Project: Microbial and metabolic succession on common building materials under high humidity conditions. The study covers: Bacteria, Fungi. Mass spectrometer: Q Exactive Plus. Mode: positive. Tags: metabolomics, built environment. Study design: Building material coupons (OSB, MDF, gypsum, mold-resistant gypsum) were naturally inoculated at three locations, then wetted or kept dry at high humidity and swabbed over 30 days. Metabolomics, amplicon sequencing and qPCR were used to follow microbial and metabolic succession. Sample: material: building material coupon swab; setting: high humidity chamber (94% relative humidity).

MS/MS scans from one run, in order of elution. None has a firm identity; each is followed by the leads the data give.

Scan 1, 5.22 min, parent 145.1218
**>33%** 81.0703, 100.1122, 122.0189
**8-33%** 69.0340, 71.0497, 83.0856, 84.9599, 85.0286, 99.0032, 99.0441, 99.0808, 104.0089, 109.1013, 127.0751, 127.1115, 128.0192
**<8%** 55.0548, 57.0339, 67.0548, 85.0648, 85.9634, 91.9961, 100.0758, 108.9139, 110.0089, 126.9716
Likely formula C8H16O2 ([M+H]+, ion C8H17O2+). Some main peaks are unassigned, so the spectrum may be mixed.

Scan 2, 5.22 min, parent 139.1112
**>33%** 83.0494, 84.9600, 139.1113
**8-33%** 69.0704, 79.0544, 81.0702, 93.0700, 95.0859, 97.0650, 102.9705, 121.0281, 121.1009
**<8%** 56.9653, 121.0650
The ion is C9H15O+.
Structure candidates for C9H14O [M+H]+, most likely first: 0.14 Trans,cis-2,6-Nonadienal, CCC=CCCC=CC=O | 0.05 7-methyloct-6-en-1-yn-3-ol, C#CC(O)CCC=C(C)C | 0.05 CC(C)C1C=CC(=O)CC1 | 0.76 none of these
Fragment ions: 69.0704 C5H9+ loss of C4H6O | 79.0544 C6H7+ loss of C3H8O | 81.0702 C6H9+ loss of C3H6O | 83.0494 C5H7O+ loss of C4H8 | 93.0700 C7H9+ loss of C2H6O | 95.0859 C7H11+ loss of C2H4O | 97.0650 C6H9O+ loss of C3H6 | 121.1009 C9H13+ loss of H2O | 139.1113 C9H15O+ (precursor)

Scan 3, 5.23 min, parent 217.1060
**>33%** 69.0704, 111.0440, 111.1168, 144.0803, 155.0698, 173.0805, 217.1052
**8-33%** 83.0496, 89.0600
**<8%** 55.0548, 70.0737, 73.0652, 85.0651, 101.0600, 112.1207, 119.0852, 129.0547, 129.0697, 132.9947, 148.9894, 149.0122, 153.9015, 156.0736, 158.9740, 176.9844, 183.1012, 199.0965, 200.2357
Likely formula C10H16O5 ([M+H]+, ion C10H17O5+).
Structure candidates, most likely first: 0.30 Lactone G (AA-DEG), O=C1CCCCC(=O)OCCOCCO1 as [M+H]+ | 0.10 bis(2-hydroxyethyl) hexanedioate, O=C(CCCCC(=O)OCCO)OCCO as [M+H-H2O]+ | 0.03 6-[2-(2-hydroxyethoxy)ethoxy]-6-oxohexanoic acid, O=C(O)CCCCC(=O)OCCOCCO as [M+H-H2O]+ | 0.57 none of these
Fragment ions: 69.0704 C5H9+ | 73.0652 C4H9O+ | 83.0496 C5H7O+ | 89.0600 C4H9O2+ | 101.0600 C5H9O2+ | 111.0440 C6H7O2+ | 111.1168 C8H15+ | 129.0547 C6H9O3+ loss of C4H8O2 | 155.0698 C8H11O3+ loss of C2H6O2 | 173.0805 C8H13O4+ loss of C2H4O | 199.0965 C10H15O4+ loss of H2O | 217.1052 C10H17O5+ (precursor)

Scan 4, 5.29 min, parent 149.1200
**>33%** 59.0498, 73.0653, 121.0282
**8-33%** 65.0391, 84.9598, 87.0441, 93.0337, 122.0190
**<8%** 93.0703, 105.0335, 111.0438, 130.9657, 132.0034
No confident match or formula.

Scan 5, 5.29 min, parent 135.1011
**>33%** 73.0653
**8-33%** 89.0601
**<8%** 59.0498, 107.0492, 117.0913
Likely 2-(2-Ethoxyethoxy)ethanol, CCOCCOCCO (C6H14O3, [M+H]+). Class: Organooxygen compounds.
Structure candidates for C6H14O3 [M+H]+, most likely first: 0.80 2-(2-Ethoxyethoxy)ethanol, CCOCCOCCO | 0.20 none of these
Fragment ions: 73.0653 C4H9O+ (piece *CCOCC) | 89.0601 C4H9O2+ loss of C2H6O

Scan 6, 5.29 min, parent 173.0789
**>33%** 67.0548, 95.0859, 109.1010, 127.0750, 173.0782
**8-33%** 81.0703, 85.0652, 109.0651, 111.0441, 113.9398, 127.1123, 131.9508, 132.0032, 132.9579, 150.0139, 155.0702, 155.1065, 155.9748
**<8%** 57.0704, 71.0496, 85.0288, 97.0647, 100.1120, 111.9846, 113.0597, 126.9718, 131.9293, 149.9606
Tentative composition C6H14NaO4+. The call may need more than this one scan.

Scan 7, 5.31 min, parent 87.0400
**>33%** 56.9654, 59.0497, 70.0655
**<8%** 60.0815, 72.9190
No annotation.

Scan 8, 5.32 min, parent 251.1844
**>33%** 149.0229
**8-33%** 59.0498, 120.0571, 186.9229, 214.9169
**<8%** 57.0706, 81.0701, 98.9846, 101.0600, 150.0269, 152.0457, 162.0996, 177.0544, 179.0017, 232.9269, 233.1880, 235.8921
Tentative composition C12H27O5+. The call may need more than this one scan. Some main peaks are unassigned, so the spectrum may be mixed.

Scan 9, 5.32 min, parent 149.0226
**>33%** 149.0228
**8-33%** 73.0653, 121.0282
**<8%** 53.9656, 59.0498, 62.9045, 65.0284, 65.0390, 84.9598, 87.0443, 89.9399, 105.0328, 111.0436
The ion is C8H5O3+. A better scan would help confirm this.

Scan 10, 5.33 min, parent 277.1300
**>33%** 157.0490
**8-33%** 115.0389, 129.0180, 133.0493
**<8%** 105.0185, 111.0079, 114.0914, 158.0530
Fragments with one fitting formula: 115.0389 C5H7O3+, 114.0914 C6H12NO+, 105.0185 C3H5O4+.

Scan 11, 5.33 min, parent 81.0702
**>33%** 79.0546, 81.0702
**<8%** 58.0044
The ion is C6H9+. A better scan would help confirm this.

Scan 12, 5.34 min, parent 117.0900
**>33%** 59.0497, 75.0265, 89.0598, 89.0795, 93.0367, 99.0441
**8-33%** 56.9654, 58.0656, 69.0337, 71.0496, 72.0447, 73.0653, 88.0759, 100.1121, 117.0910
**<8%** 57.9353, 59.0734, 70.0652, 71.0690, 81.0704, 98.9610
The ion is C6H13O2+. Some main peaks are unassigned, so the spectrum may be mixed.

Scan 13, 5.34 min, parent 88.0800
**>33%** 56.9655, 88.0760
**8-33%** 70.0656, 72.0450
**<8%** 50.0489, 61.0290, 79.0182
No confident match or formula.

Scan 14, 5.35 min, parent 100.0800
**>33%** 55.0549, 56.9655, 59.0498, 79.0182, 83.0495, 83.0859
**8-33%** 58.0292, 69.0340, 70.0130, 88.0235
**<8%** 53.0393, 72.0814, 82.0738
Not annotated.

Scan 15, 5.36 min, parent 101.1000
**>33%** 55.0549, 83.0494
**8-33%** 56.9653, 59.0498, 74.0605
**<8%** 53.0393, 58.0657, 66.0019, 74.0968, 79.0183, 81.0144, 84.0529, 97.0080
Not annotated.

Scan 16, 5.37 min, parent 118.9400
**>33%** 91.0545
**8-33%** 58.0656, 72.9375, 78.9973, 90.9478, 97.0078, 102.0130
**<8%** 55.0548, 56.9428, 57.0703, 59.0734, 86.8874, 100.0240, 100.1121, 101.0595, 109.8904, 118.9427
Not annotated.

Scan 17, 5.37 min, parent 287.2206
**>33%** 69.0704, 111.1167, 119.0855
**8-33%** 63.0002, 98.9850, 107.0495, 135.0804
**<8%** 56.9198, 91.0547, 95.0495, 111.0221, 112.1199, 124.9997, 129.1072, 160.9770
Likely 2,2,4-Trimethyl-1,3-pentadienol diisobutyrate, CC(C)C(=O)OCC(C)(C)C(OC(=O)C(C)C)C(C)C (C16H30O4, [M+H]+).
Structure candidates for C16H30O4 [M+H]+, most likely first: 0.80 2,2,4-Trimethyl-1,3-pentadienol diisobutyrate, CC(C)C(=O)OCC(C)(C)C(OC(=O)C(C)C)C(C)C | 0.20 none of these
Fragment ions: 69.0704 C5H9+ | 91.0547 C7H7+ | 95.0495 C6H7O+ | 107.0495 C7H7O+ | 111.1167 C8H15+ | 119.0855 C9H11+ | 135.0804 C9H11O+

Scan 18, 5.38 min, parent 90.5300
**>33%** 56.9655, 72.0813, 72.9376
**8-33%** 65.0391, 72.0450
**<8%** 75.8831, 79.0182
No confident match or formula.

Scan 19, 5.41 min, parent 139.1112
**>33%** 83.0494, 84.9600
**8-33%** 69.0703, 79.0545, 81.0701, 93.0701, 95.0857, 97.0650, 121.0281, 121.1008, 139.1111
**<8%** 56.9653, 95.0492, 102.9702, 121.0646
The ion is C9H15O+.
Structure candidates for C9H14O [M+H]+, most likely first: 0.14 Trans,cis-2,6-Nonadienal, CCC=CCCC=CC=O | 0.05 7-methyloct-6-en-1-yn-3-ol, C#CC(O)CCC=C(C)C | 0.05 CC(C)C1C=CC(=O)CC1 | 0.76 none of these
Fragment ions: 69.0703 C5H9+ loss of C4H6O | 79.0545 C6H7+ loss of C3H8O | 81.0701 C6H9+ loss of C3H6O | 83.0494 C5H7O+ loss of C4H8 | 93.0701 C7H9+ loss of C2H6O | 95.0857 C7H11+ loss of C2H4O | 97.0650 C6H9O+ loss of C3H6 | 121.1008 C9H13+ loss of H2O | 139.1111 C9H15O+ (precursor)
